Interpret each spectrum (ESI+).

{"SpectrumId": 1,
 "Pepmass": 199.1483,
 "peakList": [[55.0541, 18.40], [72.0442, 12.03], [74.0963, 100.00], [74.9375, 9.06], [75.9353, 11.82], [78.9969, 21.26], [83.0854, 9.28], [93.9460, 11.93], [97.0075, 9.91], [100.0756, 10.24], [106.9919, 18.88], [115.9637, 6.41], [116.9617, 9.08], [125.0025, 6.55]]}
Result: Best ion formula, uncertain: C15H19+. Possibly formed in the source. Some main peaks are unassigned, so the spectrum may be mixed. Retention time: 11.3 min.

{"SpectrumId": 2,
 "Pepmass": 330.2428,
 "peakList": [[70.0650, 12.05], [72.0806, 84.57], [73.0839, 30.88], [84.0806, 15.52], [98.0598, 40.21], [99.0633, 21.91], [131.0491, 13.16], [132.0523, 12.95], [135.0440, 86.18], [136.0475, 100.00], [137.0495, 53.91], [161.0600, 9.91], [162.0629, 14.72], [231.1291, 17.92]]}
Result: Best ion formula, uncertain: C21H32NO2+. Some main peaks are unassigned, so the spectrum may be mixed. Retention time: 11.0 min.

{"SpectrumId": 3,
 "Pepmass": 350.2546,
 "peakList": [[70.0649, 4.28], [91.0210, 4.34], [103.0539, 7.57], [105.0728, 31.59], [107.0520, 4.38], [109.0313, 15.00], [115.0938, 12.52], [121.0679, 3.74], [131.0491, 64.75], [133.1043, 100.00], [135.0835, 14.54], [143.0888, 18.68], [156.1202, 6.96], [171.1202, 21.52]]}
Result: Ranked ion formulas (unconfirmed): C18H40NOS2+ (70% of fragment height). Fragments with one fitting formula: 103.0539 C8H7+. Retention time: 10.3 min.

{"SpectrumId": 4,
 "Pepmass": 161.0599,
 "peakList": [[55.9343, 12.20], [61.9276, 13.16], [78.9304, 100.00], [79.0541, 45.56, "C6H7+ loss of C4H2O2"], [90.0463, 15.31, "C7H6+•"], [91.0541, 7.89, "C7H7+ loss of C3H2O2"], [95.0491, 22.28, "C6H7O+ loss of C4H2O"], [96.9410, 49.76], [103.0541, 42.19, "C8H7+ loss of C2H2O2"], [105.0698, 20.41, "C8H9+ loss of C2O2"], [118.0413, 39.33, "C8H6O+•"], [119.9572, 19.56], [133.0649, 48.78, "C9H9O+ loss of CO"], [146.0842, 22.84]]}
Result: Composition C10H9O2+; not identified further. Likely class: Cinnamic acids and derivatives. Confidence 1.00. Retention time: 10.4 min.

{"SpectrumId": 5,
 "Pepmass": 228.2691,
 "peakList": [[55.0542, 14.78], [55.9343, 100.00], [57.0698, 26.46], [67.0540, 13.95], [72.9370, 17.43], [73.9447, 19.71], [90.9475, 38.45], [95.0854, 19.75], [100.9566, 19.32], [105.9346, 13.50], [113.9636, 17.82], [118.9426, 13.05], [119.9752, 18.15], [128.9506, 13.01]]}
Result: C15H34N+; most likely C15H30 as [M+NH4]+. No structure assigned. Some main peaks are unassigned, so the spectrum may be mixed. Retention time: 10.7 min.

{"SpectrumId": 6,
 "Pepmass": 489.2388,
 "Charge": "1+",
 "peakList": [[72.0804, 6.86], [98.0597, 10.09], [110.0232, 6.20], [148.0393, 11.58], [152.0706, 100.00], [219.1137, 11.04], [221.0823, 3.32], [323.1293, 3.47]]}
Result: Fragments with one fitting formula: 152.0706 C8H10NO2+, 110.0232 C5H4NO2+, 98.0597 C5H8NO+, 72.0804 C4H10N+. Retention time: 10.9 min.

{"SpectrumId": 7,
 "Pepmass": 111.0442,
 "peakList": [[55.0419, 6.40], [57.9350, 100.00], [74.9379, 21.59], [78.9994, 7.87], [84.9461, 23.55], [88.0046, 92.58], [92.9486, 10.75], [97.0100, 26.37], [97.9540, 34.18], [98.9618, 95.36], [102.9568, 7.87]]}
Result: Composition C6H7O2+; not identified further. Possibly formed in the source. Some main peaks are unassigned, so the spectrum may be mixed. Retention time: 11.4 min.

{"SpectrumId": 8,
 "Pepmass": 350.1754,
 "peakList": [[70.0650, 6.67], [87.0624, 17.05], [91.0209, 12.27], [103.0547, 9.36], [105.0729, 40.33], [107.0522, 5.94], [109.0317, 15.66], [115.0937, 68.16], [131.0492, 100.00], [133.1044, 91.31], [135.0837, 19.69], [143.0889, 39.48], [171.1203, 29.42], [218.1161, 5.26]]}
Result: Fragments with one fitting formula: 103.0547 C8H7+, 70.0650 C4H8N+. Retention time: 10.3 min.

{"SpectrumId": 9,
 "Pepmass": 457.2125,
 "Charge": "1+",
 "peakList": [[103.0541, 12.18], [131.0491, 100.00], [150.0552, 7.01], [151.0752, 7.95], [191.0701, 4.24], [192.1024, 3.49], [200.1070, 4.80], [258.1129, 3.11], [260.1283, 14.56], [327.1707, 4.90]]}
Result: Ranked ion formulas (unconfirmed): C28H29N2O4+ (92% of fragment height). Top candidate: [M+H]+ of C28H28N2O4. Under C28H29N2O4+: main product ions: 327.1707 C19H23N2O3+, 260.1283 C15H18NO3+, 200.1070 C13H14NO+, 191.0701 C11H11O3+, 151.0752 C9H11O2+, 150.0552 C8H8NO2+, 131.0491 C9H7O+, 103.0541 C8H7+. Retention time: 10.2 min.

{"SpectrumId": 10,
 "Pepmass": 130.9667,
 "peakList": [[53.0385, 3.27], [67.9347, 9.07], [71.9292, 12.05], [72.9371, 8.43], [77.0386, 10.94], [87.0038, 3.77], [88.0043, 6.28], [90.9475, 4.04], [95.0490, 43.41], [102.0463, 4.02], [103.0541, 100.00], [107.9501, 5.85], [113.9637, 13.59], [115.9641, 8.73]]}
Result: No annotation. Retention time: 11.9 min.

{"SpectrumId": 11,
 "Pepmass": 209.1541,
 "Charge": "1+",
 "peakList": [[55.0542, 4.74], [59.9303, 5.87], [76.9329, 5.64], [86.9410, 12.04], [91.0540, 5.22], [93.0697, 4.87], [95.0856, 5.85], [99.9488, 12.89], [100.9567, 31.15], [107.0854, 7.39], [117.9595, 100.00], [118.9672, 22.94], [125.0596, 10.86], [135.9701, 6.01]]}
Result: Composition C13H21O2+; not identified further. Another ion of the same compound would help confirm this. Some main peaks are unassigned, so the spectrum may be mixed. Retention time: 11.4 min.

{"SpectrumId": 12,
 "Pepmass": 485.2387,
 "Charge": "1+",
 "peakList": [[81.1149, 4.03], [83.0488, 4.16, "C5H7O+"], [111.0435, 3.75], [141.8571, 3.82], [153.0544, 4.17, "C8H9O3+"], [163.9310, 4.24], [175.0605, 15.15, "C7H11O5+"], [181.0501, 8.92, "C9H9O4+"], [191.1074, 6.59, "C12H15O2+"], [209.1177, 100.00, "C12H17O3+"], [219.1022, 6.00, "C13H15O3+"], [237.1130, 58.54], [345.1880, 3.64], [406.4724, 4.20]]}
Result: Best ion formula, uncertain: C24H37O10+. Confidence 0.57. Retention time: 10.4 min.

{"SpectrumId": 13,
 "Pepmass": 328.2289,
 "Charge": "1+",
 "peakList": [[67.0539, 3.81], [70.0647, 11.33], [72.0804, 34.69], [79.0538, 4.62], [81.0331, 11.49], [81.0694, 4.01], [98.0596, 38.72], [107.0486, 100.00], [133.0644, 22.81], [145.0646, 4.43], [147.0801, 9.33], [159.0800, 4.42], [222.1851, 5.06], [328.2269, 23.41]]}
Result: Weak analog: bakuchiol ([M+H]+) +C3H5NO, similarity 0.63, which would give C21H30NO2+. Fragments with one fitting formula: 107.0486 C7H7O+, 98.0596 C5H8NO+, 81.0331 C5H5O+, 72.0804 C4H10N+, 70.0647 C4H8N+. Retention time: 10.7 min.

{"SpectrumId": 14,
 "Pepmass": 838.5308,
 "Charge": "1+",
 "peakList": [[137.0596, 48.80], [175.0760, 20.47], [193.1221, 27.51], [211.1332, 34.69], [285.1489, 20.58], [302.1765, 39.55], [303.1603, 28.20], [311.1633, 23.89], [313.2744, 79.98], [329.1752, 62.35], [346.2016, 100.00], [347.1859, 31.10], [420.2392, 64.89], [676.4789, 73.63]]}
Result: Fragments with one fitting formula: 137.0596 C8H9O2+. Retention time: 12.2 min.

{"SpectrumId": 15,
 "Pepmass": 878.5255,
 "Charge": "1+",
 "peakList": [[95.0854, 15.87, "C7H11+"], [137.0597, 40.11, "C8H9O2+"], [193.1224, 28.93, "C12H17O2+"], [211.1333, 30.10, "C12H19O3+"], [302.1760, 33.15], [303.1604, 24.95, "C21H21NO+•"], [329.1750, 41.02, "C20H25O4+"], [335.2589, 94.29, "C21H35O3+"], [346.2019, 100.00, "C20H28NO4+"], [347.1863, 21.63, "C23H25NO2+•"], [402.2295, 19.03], [420.2392, 61.47, "C23H34NO6+"], [438.2500, 20.79], [698.4636, 79.88, "C41H64NO8+"]]}
Result: Best ion formula, uncertain: C47H76NO14+. Confidence 0.63. Retention time: 11.1 min.

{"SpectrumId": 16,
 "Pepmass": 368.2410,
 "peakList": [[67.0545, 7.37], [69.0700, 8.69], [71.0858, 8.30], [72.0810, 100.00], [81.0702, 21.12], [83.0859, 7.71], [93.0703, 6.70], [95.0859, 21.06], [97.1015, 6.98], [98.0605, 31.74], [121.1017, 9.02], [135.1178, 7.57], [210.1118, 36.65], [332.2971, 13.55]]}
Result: Fragments with one fitting formula: 98.0605 C5H8NO+, 97.1015 C7H13+, 95.0859 C7H11+, 93.0703 C7H9+, 83.0859 C6H11+, 81.0702 C6H9+, 72.0810 C4H10N+, 71.0858 C5H11+, 69.0700 C5H9+, 67.0545 C5H7+. Retention time: 11.3 min.

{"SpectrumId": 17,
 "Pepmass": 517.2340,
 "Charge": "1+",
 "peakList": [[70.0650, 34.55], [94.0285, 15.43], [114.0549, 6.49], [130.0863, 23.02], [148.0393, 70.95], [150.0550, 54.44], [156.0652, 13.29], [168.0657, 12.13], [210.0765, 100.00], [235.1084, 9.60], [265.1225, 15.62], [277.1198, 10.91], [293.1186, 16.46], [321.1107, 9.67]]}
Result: Ranked ion formulas (unconfirmed): C30H33N2O6+ (86% of fragment height). Top candidate: [M+H]+ of C30H32N2O6. Under C30H33N2O6+: main product ions: 321.1107 C20H17O4+, 265.1225 C18H17O2+, 235.1084 C12H15N2O3+, 210.0765 C10H12NO4+, 168.0657 C8H10NO3+, 156.0652 C7H10NO3+, 150.0550 C8H8NO2+, 148.0393 C8H6NO2+, 130.0863 C6H12NO2+, 114.0549 C5H8NO2+, 94.0285 C5H4NO+, 70.0650 C4H8N+. Retention time: 10.5 min.

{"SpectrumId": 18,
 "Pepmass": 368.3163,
 "peakList": [[67.0541, 8.87, "C5H7+"], [69.0697, 8.07, "C5H9+"], [70.0651, 5.91, "C4H8N+"], [71.0854, 5.61, "C5H11+"], [72.0806, 100.00, "C4H10N+"], [81.0697, 18.38, "C6H9+"], [83.0852, 7.71, "C6H11+"], [95.0854, 19.75, "C7H11+"], [97.1010, 6.70, "C7H13+"], [98.0599, 32.28, "C5H8NO+"], [121.1011, 7.72, "C9H13+"], [135.1169, 6.21, "C10H15+"], [210.1107, 23.95], [332.2956, 10.42, "C22H38NO+ loss of 2 H2O"]]}
Result: A weak lead: FA 18:1;O2 amide of pyrrolidine, C22H41NO3, [M+H]+. Confidence 0.52. Retention time: 11.3 min.

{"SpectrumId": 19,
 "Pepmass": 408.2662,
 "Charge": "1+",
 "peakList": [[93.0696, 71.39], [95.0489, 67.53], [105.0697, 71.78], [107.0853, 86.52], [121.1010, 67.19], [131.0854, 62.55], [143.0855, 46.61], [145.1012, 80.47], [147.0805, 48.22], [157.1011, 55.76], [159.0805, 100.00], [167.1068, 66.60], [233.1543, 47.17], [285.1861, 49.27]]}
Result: Ranked ion formulas (unconfirmed): C23H39NO3P+ (95% of fragment height). Fragments with one fitting formula: 167.1068 C10H15O2+, 157.1011 C12H13+, 145.1012 C11H13+, 143.0855 C11H11+, 131.0854 C10H11+, 121.1010 C9H13+, 107.0853 C8H11+, 105.0697 C8H9+, 95.0489 C6H7O+, 93.0696 C7H9+. Retention time: 11.3 min.

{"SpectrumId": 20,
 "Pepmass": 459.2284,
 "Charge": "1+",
 "peakList": [[98.0601, 4.11, "C5H8NO+"], [131.0494, 13.90, "C9H7O+"], [191.0705, 100.00, "C11H11O3+"], [202.1226, 4.37, "C13H16NO+"], [262.1442, 42.16, "C15H20NO3+"]]}
Result: Best ion formula, uncertain: C28H31N2O4+. Another ion of the same compound would help confirm this. Confidence 0.52. Retention time: 10.4 min.

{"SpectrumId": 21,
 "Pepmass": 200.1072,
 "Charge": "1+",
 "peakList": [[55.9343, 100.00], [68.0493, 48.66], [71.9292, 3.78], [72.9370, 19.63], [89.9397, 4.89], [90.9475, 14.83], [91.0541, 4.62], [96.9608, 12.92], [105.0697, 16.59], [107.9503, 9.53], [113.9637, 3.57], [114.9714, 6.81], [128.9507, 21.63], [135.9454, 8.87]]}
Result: C13H14NO+; most likely C13H13NO as [M+H]+. No structure assigned. Some main peaks are unassigned, so the spectrum may be mixed. Retention time: 10.4 min.

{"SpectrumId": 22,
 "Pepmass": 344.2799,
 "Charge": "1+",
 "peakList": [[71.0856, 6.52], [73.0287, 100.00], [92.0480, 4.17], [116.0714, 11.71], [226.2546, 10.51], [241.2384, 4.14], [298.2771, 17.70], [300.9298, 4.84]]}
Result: Ranked ion formulas (unconfirmed): C19H38NO4+ (42% of fragment height). Top candidate: [M+H]+ of C19H37NO4. Under C19H38NO4+: main product ions: 116.0714 C5H10NO2+, 73.0287 C3H5O2+, 71.0856 C5H11+. Retention time: 10.5 min.

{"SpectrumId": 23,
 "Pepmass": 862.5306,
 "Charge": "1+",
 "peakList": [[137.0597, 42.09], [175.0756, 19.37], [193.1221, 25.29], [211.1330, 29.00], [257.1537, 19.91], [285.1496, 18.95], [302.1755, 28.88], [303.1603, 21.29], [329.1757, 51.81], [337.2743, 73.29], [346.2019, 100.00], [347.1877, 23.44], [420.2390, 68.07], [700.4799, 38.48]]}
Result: Fragments with one fitting formula: 137.0597 C8H9O2+. Retention time: 11.7 min.

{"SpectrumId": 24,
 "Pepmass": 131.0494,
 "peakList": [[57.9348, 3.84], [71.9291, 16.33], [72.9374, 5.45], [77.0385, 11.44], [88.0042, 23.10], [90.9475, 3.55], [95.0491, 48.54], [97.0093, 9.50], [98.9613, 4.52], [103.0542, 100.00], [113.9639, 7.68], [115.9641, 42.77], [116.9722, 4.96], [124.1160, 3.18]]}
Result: Composition C9H7O+; not identified further. Retention time: 11.9 min.

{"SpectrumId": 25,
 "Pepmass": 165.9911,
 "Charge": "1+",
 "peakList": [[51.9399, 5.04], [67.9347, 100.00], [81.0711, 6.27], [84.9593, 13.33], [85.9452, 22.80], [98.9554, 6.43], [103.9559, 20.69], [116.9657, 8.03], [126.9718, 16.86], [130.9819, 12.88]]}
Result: Likely inorganic or metal-containing ion. Confidence 0.80. Retention time: 11.1 min.

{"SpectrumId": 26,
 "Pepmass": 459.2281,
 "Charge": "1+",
 "peakList": [[67.0868, 3.21], [72.0805, 14.84, "C4H10N+"], [94.0284, 7.22, "C5H4NO+"], [98.0598, 20.13, "C5H8NO+"], [110.0234, 9.83, "C5H4NO2+"], [148.0393, 19.96, "C8H6NO2+"], [149.1074, 3.87], [152.0705, 100.00, "C8H10NO2+"], [202.1226, 8.26, "C13H16NO+"], [219.1135, 8.06, "C12H15N2O2+"], [265.1236, 3.53], [293.1194, 6.10]]}
Result: Best ion formula, uncertain: C28H31N2O4+. Another ion of the same compound would help confirm this. Confidence 0.60. Retention time: 11.1 min.

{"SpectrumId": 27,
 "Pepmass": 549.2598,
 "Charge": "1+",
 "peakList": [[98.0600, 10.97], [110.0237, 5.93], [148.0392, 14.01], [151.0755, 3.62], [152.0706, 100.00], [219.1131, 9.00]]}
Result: Ranked ion formulas (unconfirmed): C23H41N4O9S+ (100% of fragment height). Fragments with one fitting formula: 152.0706 C8H10NO2+, 110.0237 C5H4NO2+, 98.0600 C5H8NO+. Retention time: 10.2 min.

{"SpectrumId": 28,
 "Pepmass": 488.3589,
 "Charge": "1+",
 "peakList": [[73.0285, 7.47, "C3H5O2+"], [87.0439, 9.36, "C4H7O2+"], [89.0595, 100.00], [93.0702, 8.44, "C7H9+"], [121.0648, 76.71, "C8H9O+"], [133.0860, 55.71], [147.0808, 24.46, "C10H11O+"], [149.0969, 6.63, "C10H13O+"], [165.0912, 45.17, "C10H13O2+"], [176.8476, 6.74], [209.1165, 6.71, "C12H17O3+"], [233.1906, 43.21, "C16H25O+ (piece *CCOc1ccc(C(C)(C)CC(C)(C)C)cc1)"], [277.2174, 32.74], [486.7531, 7.30]]}
Result: [M+NH4]+ of C26H46O7, probably CC(C)(C)CC(C)(C)c1ccc(OCCOCCOCCOCCOCCOCCO)cc1. Likely class: Benzene and substituted derivatives. Confidence 0.74. Retention time: 12.4 min.
Ranked candidates for C26H46O7 [M+NH4]+: 0.74 CC(C)(C)CC(C)(C)c1ccc(OCCOCCOCCOCCOCCOCCO)cc1; 0.26 none of these

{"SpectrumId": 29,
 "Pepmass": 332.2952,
 "peakList": [[67.0541, 15.50, "C5H7+"], [69.0697, 6.92, "C5H9+"], [70.0649, 20.51, "C4H8N+"], [72.0806, 54.00, "C4H10N+"], [79.0542, 8.43, "C6H7+"], [81.0696, 13.05, "C6H9+"], [91.0540, 11.46, "C7H7+"], [93.0697, 5.93, "C7H9+"], [95.0854, 14.17, "C7H11+"], [98.0599, 100.00, "C5H8NO+"], [109.1007, 6.90, "C8H13+"], [121.1011, 6.73, "C9H13+"], [124.0755, 13.00, "C7H10NO+"], [332.2943, 9.30, "precursor"]]}
Result: C22H38NO+; most likely C22H37NO as [M+H]+. No structure assigned. Confidence 0.95. Retention time: 13.0 min.

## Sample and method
Sample origin: Piper
Acquired on: Orbitrap ID-X
Study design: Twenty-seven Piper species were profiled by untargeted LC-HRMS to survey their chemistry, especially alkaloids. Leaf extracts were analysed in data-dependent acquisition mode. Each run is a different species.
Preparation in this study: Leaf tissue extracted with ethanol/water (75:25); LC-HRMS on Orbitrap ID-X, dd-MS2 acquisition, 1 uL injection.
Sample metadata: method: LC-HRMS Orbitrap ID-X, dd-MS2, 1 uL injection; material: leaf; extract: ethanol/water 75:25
Dataset: Piper Plants LC-HRMS Screening
